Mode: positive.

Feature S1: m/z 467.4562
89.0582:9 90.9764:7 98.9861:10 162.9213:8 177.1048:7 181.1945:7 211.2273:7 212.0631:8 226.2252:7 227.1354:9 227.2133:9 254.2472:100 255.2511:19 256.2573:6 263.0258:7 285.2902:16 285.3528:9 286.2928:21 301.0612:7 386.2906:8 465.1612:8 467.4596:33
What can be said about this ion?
Ranked ion formulas (unconfirmed): C29H59N2O2+, score 0.15. By mass alone: 89.0582 C4H9O2+. It comes off at 9.0 min.

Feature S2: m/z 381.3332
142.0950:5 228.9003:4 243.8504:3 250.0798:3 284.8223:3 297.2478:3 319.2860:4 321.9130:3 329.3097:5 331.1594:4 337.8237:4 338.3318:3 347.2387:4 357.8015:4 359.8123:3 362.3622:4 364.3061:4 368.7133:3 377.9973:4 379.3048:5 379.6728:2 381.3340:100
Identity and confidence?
The ion is C22H46NaO3+. Another ion of the same compound would help confirm this. It comes off at 9.0 min.

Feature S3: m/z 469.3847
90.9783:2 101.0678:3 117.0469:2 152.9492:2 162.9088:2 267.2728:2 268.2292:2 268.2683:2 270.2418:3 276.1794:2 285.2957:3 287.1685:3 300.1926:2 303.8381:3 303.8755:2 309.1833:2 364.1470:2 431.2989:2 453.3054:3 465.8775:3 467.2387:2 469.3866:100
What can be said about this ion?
Best ion formula, uncertain: C26H54NaO5+. Another ion of the same compound would help confirm this. It comes off at 8.9 min.

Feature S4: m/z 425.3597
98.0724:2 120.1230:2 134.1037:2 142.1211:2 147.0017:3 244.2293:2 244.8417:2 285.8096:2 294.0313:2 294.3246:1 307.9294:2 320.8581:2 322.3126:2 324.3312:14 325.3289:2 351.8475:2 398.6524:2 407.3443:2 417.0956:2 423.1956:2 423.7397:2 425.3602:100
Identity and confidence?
The ion is C24H50NaO4+. Another ion of the same compound would help confirm this. It comes off at 8.9 min.

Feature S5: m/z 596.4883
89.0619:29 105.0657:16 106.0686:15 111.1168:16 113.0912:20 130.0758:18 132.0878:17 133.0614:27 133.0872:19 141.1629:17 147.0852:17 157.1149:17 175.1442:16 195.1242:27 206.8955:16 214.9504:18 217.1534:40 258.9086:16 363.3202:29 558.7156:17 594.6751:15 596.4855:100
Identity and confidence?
By mass alone: 141.1629 C10H21+, 111.1168 C8H15+. It comes off at 9.4 min.

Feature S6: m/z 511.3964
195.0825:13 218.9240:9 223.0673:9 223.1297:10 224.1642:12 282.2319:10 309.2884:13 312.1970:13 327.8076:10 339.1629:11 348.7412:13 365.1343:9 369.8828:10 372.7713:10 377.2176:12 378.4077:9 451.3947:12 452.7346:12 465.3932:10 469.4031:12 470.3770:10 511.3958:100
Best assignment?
Losses from the precursor: CH2O2 to 465.3932. It comes off at 8.4 min.

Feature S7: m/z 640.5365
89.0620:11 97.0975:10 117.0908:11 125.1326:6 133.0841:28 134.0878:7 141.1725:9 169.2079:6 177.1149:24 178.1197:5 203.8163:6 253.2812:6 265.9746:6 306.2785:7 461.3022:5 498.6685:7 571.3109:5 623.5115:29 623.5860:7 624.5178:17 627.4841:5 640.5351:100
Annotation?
Best ion formula, uncertain: C34H74NO9+. It comes off at 8.8 min.

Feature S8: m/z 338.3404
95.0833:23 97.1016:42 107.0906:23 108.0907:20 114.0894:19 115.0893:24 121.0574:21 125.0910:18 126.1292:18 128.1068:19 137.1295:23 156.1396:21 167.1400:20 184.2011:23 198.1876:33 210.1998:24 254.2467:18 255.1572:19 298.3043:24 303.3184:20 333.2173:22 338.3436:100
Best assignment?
The ion is C22H44NO+. This scan alone may not settle the call. Much of the strong signal is not assigned to this ion. It comes off at 8.7 min.

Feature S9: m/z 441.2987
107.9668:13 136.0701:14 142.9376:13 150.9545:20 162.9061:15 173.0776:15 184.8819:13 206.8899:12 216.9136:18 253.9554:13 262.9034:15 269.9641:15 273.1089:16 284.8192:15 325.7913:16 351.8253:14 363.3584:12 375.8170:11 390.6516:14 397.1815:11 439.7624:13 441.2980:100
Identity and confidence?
Best ion formula, uncertain: C26H42NaO4+. Another ion of the same compound would help confirm this. Much of the strong signal is not assigned to this ion. It comes off at 9.1 min.

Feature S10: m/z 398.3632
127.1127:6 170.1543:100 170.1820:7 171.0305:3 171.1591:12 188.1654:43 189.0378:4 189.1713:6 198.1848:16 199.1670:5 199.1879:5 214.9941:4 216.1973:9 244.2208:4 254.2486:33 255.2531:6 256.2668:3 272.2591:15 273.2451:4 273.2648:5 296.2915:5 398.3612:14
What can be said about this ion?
Likely formula C24H47NO3 ([M+H]+, ion C24H48NO3+). Estimated probability 0.79. It comes off at 8.6 min.
Annotated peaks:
398.3612 precursor
272.2591 C16H34NO2+ (C8H14O lost)
254.2486 C16H32NO+ (C8H16O2 lost)
216.1973 C12H26NO2+ (C12H22O lost)
198.1848 C12H24NO+
188.1654 C10H22NO2+
170.1543 C10H20NO+
127.1127 C8H15O+

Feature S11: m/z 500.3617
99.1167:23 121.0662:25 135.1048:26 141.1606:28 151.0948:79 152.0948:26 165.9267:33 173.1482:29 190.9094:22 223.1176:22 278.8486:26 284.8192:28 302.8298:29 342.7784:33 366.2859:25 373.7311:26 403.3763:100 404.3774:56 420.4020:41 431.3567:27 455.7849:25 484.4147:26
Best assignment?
Losses from the precursor: SO3 to 420.4020. By mass alone: 99.1167 C7H15+. It comes off at 8.9 min.

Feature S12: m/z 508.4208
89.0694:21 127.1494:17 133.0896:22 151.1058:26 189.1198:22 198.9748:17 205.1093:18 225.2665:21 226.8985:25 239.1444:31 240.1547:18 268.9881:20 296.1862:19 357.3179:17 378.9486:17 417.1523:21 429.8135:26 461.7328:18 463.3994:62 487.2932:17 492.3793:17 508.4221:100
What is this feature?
Losses from the precursor: CH3NO to 463.3994. By mass alone: 127.1494 C9H19+, 89.0694 C3H9N2O+. It comes off at 8.7 min.

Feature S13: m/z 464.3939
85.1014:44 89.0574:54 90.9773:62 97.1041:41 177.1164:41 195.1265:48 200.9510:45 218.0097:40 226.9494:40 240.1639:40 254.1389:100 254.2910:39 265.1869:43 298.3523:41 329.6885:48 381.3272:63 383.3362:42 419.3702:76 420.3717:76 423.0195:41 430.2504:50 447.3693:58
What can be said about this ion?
Ranked ion formulas (unconfirmed): C25H54NO6+, score 0.52. If right, neutral C25H50O6, [M+NH4]+. If C25H54NO6+: assigned ions: 447.3693 C25H51O6+, 420.3717 C23H50NO5+, 419.3702 C24H51O5+, 85.1014 C6H13+. Losses from the precursor: NH3 to 447.3693, CH3NO to 419.3702. It comes off at 8.7 min.

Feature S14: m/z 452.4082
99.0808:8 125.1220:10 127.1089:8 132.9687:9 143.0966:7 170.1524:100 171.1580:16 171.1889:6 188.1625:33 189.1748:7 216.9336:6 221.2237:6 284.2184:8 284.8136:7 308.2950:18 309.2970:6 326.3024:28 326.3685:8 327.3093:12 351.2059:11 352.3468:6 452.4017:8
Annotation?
A weak lead: Cer 28:2;O2, C28H53NO3, [M+H]+. Estimated probability 0.61. It comes off at 9.2 min.
Annotated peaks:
326.3024 C20H40NO2+ (C8H14O lost)
308.2950 C20H38NO+ (C8H16O2 lost)
170.1524 C10H20NO+
99.0808 C6H11O+

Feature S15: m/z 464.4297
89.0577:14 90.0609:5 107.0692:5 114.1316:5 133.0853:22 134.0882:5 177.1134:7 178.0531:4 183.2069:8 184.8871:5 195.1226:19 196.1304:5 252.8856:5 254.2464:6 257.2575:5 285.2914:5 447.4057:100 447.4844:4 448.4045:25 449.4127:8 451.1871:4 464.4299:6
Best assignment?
Likely formula C26H54O5 ([M+NH4]+, ion C26H58NO5+). This scan alone may not settle the call. Estimated probability 0.81. It comes off at 8.9 min.
Annotated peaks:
464.4299 precursor
447.4057 C26H55O5+ (NH3 lost)
254.2464 C16H32NO+
195.1226 C8H19O5+
107.0692 C4H11O3+
Candidates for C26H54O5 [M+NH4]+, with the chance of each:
CCCCCCCCCCCCCCOCC(C)OCC(C)OCC(C)OCC(C)O (in silico): 0.15
other: 0.85

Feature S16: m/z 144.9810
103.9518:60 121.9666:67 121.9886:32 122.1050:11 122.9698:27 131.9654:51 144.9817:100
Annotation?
Likely inorganic or metal-containing ion. Estimated probability 0.80. It comes off at 9.5 min.

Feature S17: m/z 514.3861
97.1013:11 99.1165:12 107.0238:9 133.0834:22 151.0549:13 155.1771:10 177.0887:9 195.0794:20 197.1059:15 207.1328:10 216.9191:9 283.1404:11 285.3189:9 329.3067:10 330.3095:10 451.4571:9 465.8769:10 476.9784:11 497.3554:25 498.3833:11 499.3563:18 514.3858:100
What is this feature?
Losses from the precursor: NH3 to 497.3554. By mass alone: 99.1165 C7H15+, 97.1013 C7H13+. It comes off at 8.5 min.

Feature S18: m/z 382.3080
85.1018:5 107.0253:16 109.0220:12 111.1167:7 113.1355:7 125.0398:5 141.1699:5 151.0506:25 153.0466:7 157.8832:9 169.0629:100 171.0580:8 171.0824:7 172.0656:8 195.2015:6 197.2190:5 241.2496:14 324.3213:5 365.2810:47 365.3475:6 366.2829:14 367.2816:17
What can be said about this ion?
Losses from the precursor: NH3 to 365.2810. By mass alone: 111.1167 C8H15+, 85.1018 C6H13+. It comes off at 8.7 min.

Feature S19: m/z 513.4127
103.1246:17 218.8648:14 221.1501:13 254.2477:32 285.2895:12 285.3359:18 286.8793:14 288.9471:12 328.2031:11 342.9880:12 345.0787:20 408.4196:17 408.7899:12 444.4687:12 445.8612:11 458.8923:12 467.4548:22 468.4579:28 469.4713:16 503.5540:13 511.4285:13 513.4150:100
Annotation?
The ion is C28H58NaO6+. Another ion of the same compound would help confirm this. Much of the strong signal is not assigned to this ion. It comes off at 9.0 min.

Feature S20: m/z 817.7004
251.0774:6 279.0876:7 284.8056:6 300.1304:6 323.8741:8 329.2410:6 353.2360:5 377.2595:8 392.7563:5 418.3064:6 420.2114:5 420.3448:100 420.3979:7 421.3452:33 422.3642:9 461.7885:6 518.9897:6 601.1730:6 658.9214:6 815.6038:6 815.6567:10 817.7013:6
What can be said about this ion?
A weak lead: Cer 24:1;O2, C24H47NO3, [2M+Na]+. Another ion of the same compound would help confirm this. Estimated probability 0.53. It comes off at 8.6 min.
Annotated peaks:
817.7013 precursor
422.3642 C26H48NO3+

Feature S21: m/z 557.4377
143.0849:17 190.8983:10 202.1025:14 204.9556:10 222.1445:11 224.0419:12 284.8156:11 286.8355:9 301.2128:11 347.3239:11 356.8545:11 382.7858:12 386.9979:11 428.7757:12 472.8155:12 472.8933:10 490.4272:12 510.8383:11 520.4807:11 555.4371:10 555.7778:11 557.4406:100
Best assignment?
Best ion formula, uncertain: C30H62NaO7+. Another ion of the same compound would help confirm this. Much of the strong signal is not assigned to this ion. It comes off at 8.9 min.

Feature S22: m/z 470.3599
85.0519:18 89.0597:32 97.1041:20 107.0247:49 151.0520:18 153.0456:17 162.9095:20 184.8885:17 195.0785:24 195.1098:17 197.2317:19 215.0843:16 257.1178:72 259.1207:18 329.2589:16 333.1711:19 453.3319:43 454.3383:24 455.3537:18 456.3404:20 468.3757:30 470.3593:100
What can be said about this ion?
Ranked ion formulas (unconfirmed): C25H48N3O5+, score 0.59. If C25H48N3O5+: peaks explained: 456.3404 C24H46N3O5+, 453.3319 C25H45N2O5+, 257.1178 C16H17O3+, 215.0843 C17H11+, 107.0247 C5H3N2O+. Losses from the precursor: NH3 to 453.3319. It comes off at 8.5 min.

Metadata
Study organism: Homo sapiens
Mass spectrometer: maXis
Material: personal beauty product
Method: UPLC-Q-TOF maXis positive mode
Title: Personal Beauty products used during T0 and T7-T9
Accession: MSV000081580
